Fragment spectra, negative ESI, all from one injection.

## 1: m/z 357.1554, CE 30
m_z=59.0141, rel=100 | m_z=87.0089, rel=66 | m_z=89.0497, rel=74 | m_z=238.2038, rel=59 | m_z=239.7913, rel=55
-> Composition C17H25O8-; not identified further. A better scan would help confirm this. Much of the strong signal is not assigned to this ion. The spectrum may be mixed. Eluted at 28.7 min.

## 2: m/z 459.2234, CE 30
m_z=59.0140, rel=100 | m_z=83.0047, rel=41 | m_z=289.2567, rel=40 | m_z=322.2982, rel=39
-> Tentative composition C22H35O10-. A better scan would help confirm this. Much of the strong signal is not assigned to this ion. The spectrum may be mixed. Eluted at 28.7 min.

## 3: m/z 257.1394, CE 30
m_z=57.0345, rel=35, assignment=C3H5O- | m_z=59.0139, rel=33, assignment=C2H3O2- | m_z=73.0294, rel=17, assignment=C3H5O2- | m_z=83.0503, rel=13, assignment=C5H7O- | m_z=87.0086, rel=53, assignment=C3H3O3- | m_z=87.0451, rel=9, assignment=C4H7O2- | m_z=97.0658, rel=28, assignment=C6H9O- | m_z=99.0451, rel=14, assignment=C5H7O2- | m_z=111.0449, rel=15, assignment=C6H7O2- | m_z=113.0607, rel=12, assignment=C6H9O2- | m_z=115.0400, rel=12, assignment=C5H7O3- | m_z=127.0400, rel=10, assignment=C6H7O3- | m_z=127.0765, rel=11, assignment=C7H11O2- | m_z=137.0607, rel=32, assignment=C8H9O2- | m_z=139.0764, rel=16, assignment=C8H11O2- | m_z=153.0920, rel=41, assignment=C9H13O2- | m_z=155.0713, rel=35, assignment=C8H11O3- | m_z=173.0456, rel=16, assignment=C7H9O5- (loss of C6H12) | m_z=195.1026, rel=17, assignment=C11H15O3- (loss of C2H6O2) | m_z=195.1389, rel=10, assignment=C12H19O2- (loss of CH2O3) | m_z=195.1762, rel=9 | m_z=197.0817, rel=17, assignment=C10H13O4- (loss of C3H8O) | m_z=213.1132, rel=20, assignment=C11H17O4- (loss of C2H4O) | m_z=213.1509, rel=11 | m_z=215.0936, rel=11 | m_z=239.0933, rel=22 | m_z=239.1624, rel=10 | m_z=257.1404, rel=100, assignment=C13H21O5- (precursor)
-> Tentative composition C13H21O5-. The spectrum may be mixed. Eluted at 28.7 min.

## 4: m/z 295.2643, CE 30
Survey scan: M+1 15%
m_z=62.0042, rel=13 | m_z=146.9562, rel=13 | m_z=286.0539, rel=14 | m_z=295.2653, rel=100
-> Tentative composition C19H35O2-. A better scan would help confirm this. Eluted at 28.7 min.

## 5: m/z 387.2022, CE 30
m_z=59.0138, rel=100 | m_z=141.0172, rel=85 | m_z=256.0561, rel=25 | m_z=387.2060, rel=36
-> Tentative composition C19H31O8-. A better scan would help confirm this. The spectrum may be mixed. Eluted at 28.7 min.

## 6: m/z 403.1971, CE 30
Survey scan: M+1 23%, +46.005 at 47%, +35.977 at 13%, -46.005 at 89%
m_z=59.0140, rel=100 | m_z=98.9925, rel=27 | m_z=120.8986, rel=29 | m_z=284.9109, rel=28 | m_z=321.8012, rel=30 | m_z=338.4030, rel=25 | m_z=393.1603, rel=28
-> Composition C19H31O9-; not identified further. A better scan would help confirm this. Much of the strong signal is not assigned to this ion. Eluted at 28.7 min.

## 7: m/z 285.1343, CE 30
m_z=59.0138, rel=100, assignment=C2H3O2- | m_z=66.9725, rel=38 | m_z=83.8871, rel=43
-> Composition C14H21O6-; not identified further. A better scan would help confirm this. The spectrum may be mixed. Eluted at 28.7 min.

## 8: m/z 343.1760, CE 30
m_z=59.0139, rel=100, assignment=C2H3O2- | m_z=87.0087, rel=36, assignment=C3H3O3- | m_z=99.0457, rel=31, assignment=C5H7O2- | m_z=242.2530, rel=31
-> Tentative composition C17H27O7-. The spectrum may be mixed. Eluted at 28.7 min.

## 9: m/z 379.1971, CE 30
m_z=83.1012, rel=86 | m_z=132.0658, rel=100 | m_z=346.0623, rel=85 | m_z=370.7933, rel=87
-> Tentative composition C17H31O9-. A better scan would help confirm this. Much of the strong signal is not assigned to this ion. The spectrum may be mixed. Eluted at 28.7 min.

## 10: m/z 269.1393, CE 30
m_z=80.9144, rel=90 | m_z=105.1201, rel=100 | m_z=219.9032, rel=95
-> Tentative composition C14H21O5-. A better scan would help confirm this. The spectrum may be mixed. Eluted at 28.7 min.

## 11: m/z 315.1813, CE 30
m_z=59.0138, rel=100, assignment=C2H3O2- | m_z=87.0086, rel=22, assignment=C3H3O3- | m_z=122.0382, rel=15, assignment=C7H6O2-• | m_z=151.0767, rel=17, assignment=C9H11O2- | m_z=315.1839, rel=26, assignment=C16H27O6- (precursor)
-> Tentative composition C16H27O6-. The spectrum may be mixed. Eluted at 28.7 min.

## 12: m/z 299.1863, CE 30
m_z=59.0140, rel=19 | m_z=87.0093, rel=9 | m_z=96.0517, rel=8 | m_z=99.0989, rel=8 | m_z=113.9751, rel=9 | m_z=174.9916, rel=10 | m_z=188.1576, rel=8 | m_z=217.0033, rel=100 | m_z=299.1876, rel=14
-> Tentative composition C16H27O5-. This ion alone may not settle the call. Much of the strong signal is not assigned to this ion. The spectrum may be mixed. Eluted at 28.7 min.

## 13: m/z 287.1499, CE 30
m_z=59.0139, rel=100, assignment=C2H3O2- | m_z=67.9068, rel=15 | m_z=87.0087, rel=19, assignment=C3H3O3- | m_z=111.0699, rel=16 | m_z=221.1403, rel=15, assignment=C10H21O5- (loss of C4H2O) | m_z=225.7753, rel=17
-> Tentative composition C14H23O6-. The spectrum may be mixed. Eluted at 28.7 min.

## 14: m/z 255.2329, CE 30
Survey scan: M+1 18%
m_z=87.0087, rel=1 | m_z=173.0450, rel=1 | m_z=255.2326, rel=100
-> Tentative composition C16H31O2-. A better scan would help confirm this. Eluted at 28.7 min.

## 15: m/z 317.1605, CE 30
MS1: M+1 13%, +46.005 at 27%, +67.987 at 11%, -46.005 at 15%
m_z=57.0346, rel=14, assignment=C3H5O- | m_z=59.0138, rel=100, assignment=C2H3O2- | m_z=67.9512, rel=12 | m_z=87.0089, rel=21, assignment=C3H3O3- | m_z=99.0451, rel=34, assignment=C5H7O2- | m_z=113.0613, rel=13, assignment=C6H9O2- | m_z=191.8970, rel=11 | m_z=191.9855, rel=18 | m_z=234.9774, rel=16 | m_z=235.9750, rel=29 | m_z=317.1602, rel=14, assignment=C15H25O7- (precursor)
-> Tentative composition C15H25O7-. Eluted at 28.7 min.

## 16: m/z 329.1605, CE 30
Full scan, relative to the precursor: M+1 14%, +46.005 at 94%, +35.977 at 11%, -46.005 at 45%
m_z=59.0138, rel=100, assignment=C2H3O2- | m_z=73.0295, rel=25, assignment=C3H5O2- | m_z=87.0090, rel=39, assignment=C3H3O3- | m_z=177.9718, rel=22 | m_z=329.1618, rel=59, assignment=C16H25O7- (precursor)
-> Tentative composition C16H25O7-. Eluted at 28.7 min.

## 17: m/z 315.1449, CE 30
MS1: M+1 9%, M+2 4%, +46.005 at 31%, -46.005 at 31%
m_z=59.0138, rel=100, assignment=C2H3O2- | m_z=87.0086, rel=29, assignment=C3H3O3- | m_z=138.9953, rel=21 | m_z=161.1444, rel=18
-> Composition C15H23O7-; not identified further. A better scan would help confirm this. Eluted at 28.8 min.

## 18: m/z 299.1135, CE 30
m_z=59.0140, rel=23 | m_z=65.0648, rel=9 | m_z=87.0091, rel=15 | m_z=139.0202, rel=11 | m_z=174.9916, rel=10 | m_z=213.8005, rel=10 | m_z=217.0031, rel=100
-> Tentative composition C14H19O7-. This ion alone may not settle the call. Much of the strong signal is not assigned to this ion. The spectrum may be mixed. Eluted at 28.8 min.

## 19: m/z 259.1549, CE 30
m_z=59.0139, rel=62, assignment=C2H3O2- | m_z=87.0087, rel=100, assignment=C3H3O3- | m_z=120.0339, rel=23 | m_z=127.0778, rel=25 | m_z=211.9149, rel=25 | m_z=220.2521, rel=22 | m_z=259.1512, rel=30
-> Composition C13H23O5-; not identified further. A better scan would help confirm this. The spectrum may be mixed. Eluted at 28.8 min.

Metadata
Organism or sample type: Caenorhabditis elegans
Mass spectrometer: Thermo Orbitrap ID-X Tribrid
Preparation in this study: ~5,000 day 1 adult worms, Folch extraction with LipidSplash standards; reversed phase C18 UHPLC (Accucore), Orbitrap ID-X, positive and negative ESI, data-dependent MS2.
This injection: time: day 1 adult; material: whole worms (day 1 adults); method: negative mode lipidomics, C18; medium: NGM plates with OP50, 51 mM NaCl; genotype: osm-8(dr170) ptr-23(dr180) double mutant
Project: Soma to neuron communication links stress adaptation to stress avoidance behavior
